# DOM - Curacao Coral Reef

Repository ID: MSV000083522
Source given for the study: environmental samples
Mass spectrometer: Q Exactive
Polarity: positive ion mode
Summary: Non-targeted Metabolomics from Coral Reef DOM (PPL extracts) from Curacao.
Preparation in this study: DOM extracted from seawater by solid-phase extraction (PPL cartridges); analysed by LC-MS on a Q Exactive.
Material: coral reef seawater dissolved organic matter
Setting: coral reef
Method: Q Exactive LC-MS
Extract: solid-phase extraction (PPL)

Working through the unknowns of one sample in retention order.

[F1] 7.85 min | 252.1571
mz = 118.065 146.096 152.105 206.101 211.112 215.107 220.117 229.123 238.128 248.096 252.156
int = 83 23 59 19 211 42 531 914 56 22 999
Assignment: Ion formula probably C12H23NNaO3+. Another ion of the same compound would help confirm this. Much of the strong signal is not assigned to this ion.

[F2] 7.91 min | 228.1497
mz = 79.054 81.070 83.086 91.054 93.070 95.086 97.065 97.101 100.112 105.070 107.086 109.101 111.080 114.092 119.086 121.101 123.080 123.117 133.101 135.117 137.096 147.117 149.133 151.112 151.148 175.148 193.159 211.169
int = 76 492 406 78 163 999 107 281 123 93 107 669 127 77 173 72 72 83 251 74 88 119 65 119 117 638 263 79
label = [C6H7+] [C6H9+] [C6H11+] [C7H7+] [C7H9+] [C7H11+] - [C7H13+] [C6H14N+] [C8H9+] [C8H11+] [C8H13+] - - [C9H11+] [C9H13+] - [C9H15+] [C10H13+ (C4H5N3 lost)] [C10H15+ (C4H3N3 lost)] - [C11H15+ (C3H3N3 lost)] - - - - - -
Assignment: Ion formula probably C14H18N3+. Confidence 0.76.

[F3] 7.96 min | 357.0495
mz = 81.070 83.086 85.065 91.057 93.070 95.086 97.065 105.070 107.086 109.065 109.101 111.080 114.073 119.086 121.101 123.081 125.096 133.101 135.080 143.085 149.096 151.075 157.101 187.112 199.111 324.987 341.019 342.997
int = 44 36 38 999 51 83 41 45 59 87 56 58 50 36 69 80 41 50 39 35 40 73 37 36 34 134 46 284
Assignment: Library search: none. Tentative formulas, best first: C15H18ClN2O2S2+ (score 0.16, explains 77%). Low-mass fragments fit 133.101 C10H13+, 123.081 C8H11O+, 121.101 C9H13+, 111.080 C7H11O+, 109.101 C8H13+, 109.065 C7H9O+, 107.086 C8H11+, 95.086 C7H11+, 93.070 C7H9+.

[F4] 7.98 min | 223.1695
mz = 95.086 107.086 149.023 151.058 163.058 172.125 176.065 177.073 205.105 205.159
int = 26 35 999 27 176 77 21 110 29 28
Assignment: Ion C14H23O2+, likely [M+H]+ of C14H22O2; structure open. Much of the strong signal is not assigned to this ion.

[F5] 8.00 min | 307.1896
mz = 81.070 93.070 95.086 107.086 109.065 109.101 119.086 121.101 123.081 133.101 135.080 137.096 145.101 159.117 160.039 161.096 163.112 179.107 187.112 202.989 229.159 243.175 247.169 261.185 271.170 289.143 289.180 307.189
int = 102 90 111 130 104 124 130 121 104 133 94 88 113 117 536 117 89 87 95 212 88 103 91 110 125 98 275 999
label = [C6H9+] [C7H9+] [C7H11+] [C8H11+] [C7H9O+] [C8H13+] [C9H11+] [C9H13+] [C8H11O+] [C10H13+] [C9H11O+] [C9H13O+] [C11H13+] [C12H15+] - [C11H13O+] [C11H15O+] [C11H15O2+] [C13H15O+] - [C16H21O+ (C2H6O3 lost)] [C17H23O+ (CH2O2 + H2O lost)] [C16H23O2+ (C2H4O2 lost)] [C17H25O2+ (CH2O2 lost)] [C18H23O2+ (2 H2O lost)] - [C18H25O3+ (H2O lost)] [C18H27O4+ (precursor)]
Assignment: Composition C18H27O4+; not identified further. Confidence 1.00.

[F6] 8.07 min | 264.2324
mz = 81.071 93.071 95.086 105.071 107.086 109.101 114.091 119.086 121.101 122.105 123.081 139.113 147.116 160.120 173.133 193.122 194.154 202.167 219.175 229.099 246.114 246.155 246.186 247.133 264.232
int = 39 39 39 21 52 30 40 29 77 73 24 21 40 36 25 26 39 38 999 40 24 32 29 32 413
label = - - - - [C8H11+] - - - [C9H13+] - - - - - - - - - [C15H23O+ (C2H7N lost)] - - - - - [C17H30NO+ (precursor)]
Assignment: Composition C17H30NO+; not identified further. This scan alone may not settle the call. Confidence 0.95.

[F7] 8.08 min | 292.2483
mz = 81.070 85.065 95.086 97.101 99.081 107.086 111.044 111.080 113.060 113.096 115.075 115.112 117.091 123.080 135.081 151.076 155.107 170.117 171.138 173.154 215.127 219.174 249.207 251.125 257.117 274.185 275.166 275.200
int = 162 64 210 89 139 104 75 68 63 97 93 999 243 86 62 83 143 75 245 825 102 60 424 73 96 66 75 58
label = [C6H9+] [C5H9O+] [C7H11+] [C7H13+] [C6H11O+] [C8H11+] [C6H7O2+] [C7H11O+] [C6H9O2+] [C7H13O+] [C6H11O2+] [C7H15O+] [C6H13O2+] [C8H11O+] [C9H11O+] - [C9H15O2+] - - [C10H21O2+] - - [C13H29O4+ (C2H5N lost)] - - - - -
Assignment: Ion formula probably C15H34NO4+. Confidence 0.53.

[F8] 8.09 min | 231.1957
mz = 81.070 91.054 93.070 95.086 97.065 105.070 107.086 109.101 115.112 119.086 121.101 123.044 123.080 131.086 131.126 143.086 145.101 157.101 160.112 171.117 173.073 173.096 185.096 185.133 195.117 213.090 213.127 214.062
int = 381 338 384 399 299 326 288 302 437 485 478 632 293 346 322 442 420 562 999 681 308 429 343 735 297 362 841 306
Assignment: Ion formula probably C13H27O3+. Another ion of the same compound would help confirm this.

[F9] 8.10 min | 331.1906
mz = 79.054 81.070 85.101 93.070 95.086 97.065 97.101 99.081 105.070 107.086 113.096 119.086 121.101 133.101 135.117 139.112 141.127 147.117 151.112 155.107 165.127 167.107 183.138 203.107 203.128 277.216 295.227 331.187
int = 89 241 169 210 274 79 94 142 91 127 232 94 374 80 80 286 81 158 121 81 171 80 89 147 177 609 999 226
label = [C6H7+] [C6H9+] [C6H13+] [C7H9+] [C7H11+] [C6H9O+] [C7H13+] [C6H11O+] [C8H9+] [C8H11+] [C7H13O+] [C9H11+] [C9H13+] [C10H13+] [C10H15+] [C9H15O+] [C9H17O+] [C11H15+] [C10H15O+] [C9H15O2+] [C11H17O+] [C10H15O2+] [C11H19O2+] [C13H15O2+] [C10H19O4+] - - [C20H27O4+ (precursor)]
Assignment: Composition C20H27O4+; not identified further. Confidence 0.99.

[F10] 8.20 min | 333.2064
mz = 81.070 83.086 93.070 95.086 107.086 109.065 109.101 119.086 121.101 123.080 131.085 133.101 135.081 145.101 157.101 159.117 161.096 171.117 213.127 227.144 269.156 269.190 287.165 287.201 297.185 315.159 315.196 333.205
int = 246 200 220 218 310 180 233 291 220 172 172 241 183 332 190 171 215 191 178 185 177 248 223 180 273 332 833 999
label = [C6H9+] [C6H11+] [C7H9+] [C7H11+] [C8H11+] [C7H9O+] [C8H13+] [C9H11+] [C9H13+] [C8H11O+] [C10H11+] [C10H13+] [C9H11O+] [C11H13+] [C12H13+] [C12H15+] [C11H13O+] [C13H15+] [C15H17O+] [C16H19O+] - [C19H25O+ (CH2O2 + H2O lost)] [C18H23O3+ (C2H6O lost)] [C19H27O2+ (CH2O2 lost)] [C20H25O2+ (2 H2O lost)] - [C20H27O3+ (H2O lost)] [C20H29O4+ (precursor)]
Assignment: Ion C20H29O4+, likely [M+H]+ of C20H28O4; structure open. Confidence 0.87.

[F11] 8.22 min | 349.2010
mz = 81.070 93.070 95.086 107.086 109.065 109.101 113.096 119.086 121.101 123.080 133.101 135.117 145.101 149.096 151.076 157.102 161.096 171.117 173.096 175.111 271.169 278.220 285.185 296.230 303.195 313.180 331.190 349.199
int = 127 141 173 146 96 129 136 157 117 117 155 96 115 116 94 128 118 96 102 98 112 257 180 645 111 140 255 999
label = [C6H9+] [C7H9+] [C7H11+] [C8H11+] [C7H9O+] [C8H13+] [C7H13O+] [C9H11+] [C9H13+] [C8H11O+] [C10H13+] [C10H15+] [C11H13+] [C10H13O+] [C9H11O2+] [C12H13+] [C11H13O+] [C13H15+] [C12H13O+] [C12H15O+] [C18H23O2+ (C2H6O3 lost)] - [C19H25O2+ (CH2O2 + H2O lost)] - [C19H27O3+ (CH2O2 lost)] [C20H25O3+ (2 H2O lost)] [C20H27O4+ (H2O lost)] [C20H29O5+ (precursor)]
Assignment: Ion C20H29O5+, likely [M+H]+ of C20H28O5; structure open. Confidence 0.84.

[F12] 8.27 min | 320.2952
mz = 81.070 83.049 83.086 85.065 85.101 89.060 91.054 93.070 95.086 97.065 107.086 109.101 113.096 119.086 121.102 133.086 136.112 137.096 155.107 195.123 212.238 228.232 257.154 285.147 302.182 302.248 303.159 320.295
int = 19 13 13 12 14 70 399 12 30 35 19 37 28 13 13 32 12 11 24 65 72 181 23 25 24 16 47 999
label = [C6H9+] - - - - - [C7H7+] - [C7H11+] [C6H9O+] [C8H11+] [C8H13+] [C7H13O+] - - - - - - - [C14H30N+] [C14H30NO+ (C7H8 lost)] - - - - - [C21H38NO+ (precursor)]
Assignment: Ion C21H38NO+, likely [M]+ of C21H38NO; structure open. Likely class: Benzene and substituted derivatives. This scan alone may not settle the call. Confidence 0.71.
Ranked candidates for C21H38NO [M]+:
- benzyl-(2-hydroxydodecyl)-dimethylazanium, CCCCCCCCCCC(O)C[N+](C)(C)Cc1ccccc1: 26%
- not listed: 74%

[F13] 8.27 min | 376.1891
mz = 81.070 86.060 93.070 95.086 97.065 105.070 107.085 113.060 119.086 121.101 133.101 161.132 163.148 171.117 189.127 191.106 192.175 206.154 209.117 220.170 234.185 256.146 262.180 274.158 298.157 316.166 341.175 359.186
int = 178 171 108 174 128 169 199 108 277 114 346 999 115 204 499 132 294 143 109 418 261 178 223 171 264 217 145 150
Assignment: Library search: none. Tentative formulas, best first: C17H31NO6P+ (score 0.49, explains 91%). Low-mass fragments fit 171.117 C13H15+, 161.132 C12H17+, 133.101 C10H13+, 121.101 C9H13+, 119.086 C9H11+, 113.060 C6H9O2+, 107.085 C8H11+, 105.070 C8H9+, 97.065 C6H9O+, 95.086 C7H11+, 93.070 C7H9+, 86.060 C4H8NO+, 81.070 C6H9+.

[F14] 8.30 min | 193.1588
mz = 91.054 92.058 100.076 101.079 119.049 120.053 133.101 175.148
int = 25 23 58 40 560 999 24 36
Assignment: Composition C13H21O+; not identified further. Another ion of the same compound would help confirm this. Much of the strong signal is not assigned to this ion.

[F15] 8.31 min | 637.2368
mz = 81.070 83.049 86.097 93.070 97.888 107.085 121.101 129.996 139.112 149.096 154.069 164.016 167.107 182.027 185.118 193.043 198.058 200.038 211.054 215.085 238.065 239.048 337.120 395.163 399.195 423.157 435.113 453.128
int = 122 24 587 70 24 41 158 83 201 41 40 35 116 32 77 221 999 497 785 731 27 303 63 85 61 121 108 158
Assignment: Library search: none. No confident formula. Low-mass fragments fit 167.107 C10H15O2+, 139.112 C9H15O+, 121.101 C9H13+, 93.070 C7H9+, 86.097 C5H12N+, 81.070 C6H9+.

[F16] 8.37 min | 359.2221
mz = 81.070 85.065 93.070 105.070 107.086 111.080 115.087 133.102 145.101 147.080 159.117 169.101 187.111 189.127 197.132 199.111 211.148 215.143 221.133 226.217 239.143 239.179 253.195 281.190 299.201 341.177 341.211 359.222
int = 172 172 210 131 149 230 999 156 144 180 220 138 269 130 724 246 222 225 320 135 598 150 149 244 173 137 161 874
label = [C6H9+] [C5H9O+] [C7H9+] [C8H9+] [C8H11+] [C7H11O+] - [C10H13+] [C11H13+] [C10H11O+] [C12H15+] [C13H13+] [C13H15O+] [C13H17O+] [C15H17+] [C14H15O+] [C16H19+] [C15H19O+] - - [C17H19O+] [C18H23+] [C19H25+] [C20H25O+ (C2H6O3 lost)] [C20H27O2+ (C2H4O2 lost)] - [C22H29O3+ (H2O lost)] [C22H31O4+ (precursor)]
Assignment: Composition C22H31O4+; not identified further. Confidence 1.00.

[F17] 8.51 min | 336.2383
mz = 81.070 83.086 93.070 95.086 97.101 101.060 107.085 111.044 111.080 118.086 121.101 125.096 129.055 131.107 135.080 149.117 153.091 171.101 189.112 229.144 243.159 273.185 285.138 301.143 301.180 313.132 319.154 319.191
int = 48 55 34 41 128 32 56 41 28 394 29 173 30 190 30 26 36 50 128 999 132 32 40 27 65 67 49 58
label = [C6H9+] [C6H11+] - [C7H11+] [C7H13+] - [C8H11+] [C6H7O2+] - - - [C8H13O+] - [C7H15O2+] - - - [C9H15O3+] [C9H17O4+] - [C13H23O4+ (C3H11NO2 lost)] - - - - - - -
Assignment: Ion formula probably C16H34NO6+. Confidence 0.85.

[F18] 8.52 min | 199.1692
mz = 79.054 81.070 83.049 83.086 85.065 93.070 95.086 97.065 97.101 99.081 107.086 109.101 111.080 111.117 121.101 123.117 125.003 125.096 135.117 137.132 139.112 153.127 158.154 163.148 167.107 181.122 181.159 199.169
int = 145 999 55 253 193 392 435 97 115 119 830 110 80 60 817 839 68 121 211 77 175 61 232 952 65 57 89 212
label = [C6H7+] [C6H9+] [C5H7O+] [C6H11+] [C5H9O+] [C7H9+] [C7H11+] [C6H9O+] [C7H13+] [C6H11O+] [C8H11+ (C4H12O2 lost)] [C8H13+ (C4H10O2 lost)] [C7H11O+ (C5H12O lost)] [C8H15+ (C4H8O2 lost)] [C9H13+ (C3H10O2 lost)] [C9H15+ (C3H8O2 lost)] - [C8H13O+ (C4H10O lost)] [C10H15+ (C2H8O2 lost)] [C10H17+ (C2H6O2 lost)] [C9H15O+ (C3H8O lost)] [C10H17O+ (C2H6O lost)] - [C12H19+ (2 H2O lost)] - - [C12H21O+ (H2O lost)] [C12H23O2+ (precursor)]
Assignment: Ion C12H23O2+, likely [M+H]+ of C12H22O2; structure open. Confidence 0.83.

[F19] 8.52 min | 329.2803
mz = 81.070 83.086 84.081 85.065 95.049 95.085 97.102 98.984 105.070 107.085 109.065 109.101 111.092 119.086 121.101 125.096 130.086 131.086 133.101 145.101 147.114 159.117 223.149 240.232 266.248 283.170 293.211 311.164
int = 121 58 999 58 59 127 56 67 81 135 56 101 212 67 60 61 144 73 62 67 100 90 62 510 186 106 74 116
label = [C6H9+] [C6H11+] [C5H10N+] [C5H9O+] [C6H7O+] [C7H11+] [C7H13+] - [C8H9+] [C8H11+] [C7H9O+] [C8H13+] [C6H11N2+] [C9H11+] [C9H13+] [C8H13O+] [C6H12NO2+] [C10H11+] [C10H13+] [C11H13+] - [C12H15+] - [C15H30NO+ (C3H7NO2 lost)] [C17H32NO+ (CH5NO2 lost)] - - -
Assignment: Ion C18H37N2O3+, likely [M+H]+ of C18H36N2O3; structure open. Likely class: Carboxylic acids and derivatives. Confidence 0.83.
Ranked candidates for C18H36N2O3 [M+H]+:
- Lauroyl Lysine, CCCCCCCCCCCC(=O)NCCCCC(N)C(=O)O: 26%
- Lys-C12:0, CCCCCCCCCCCC(=O)NC(CCCCN)C(=O)O: 8%
- not listed: 66%
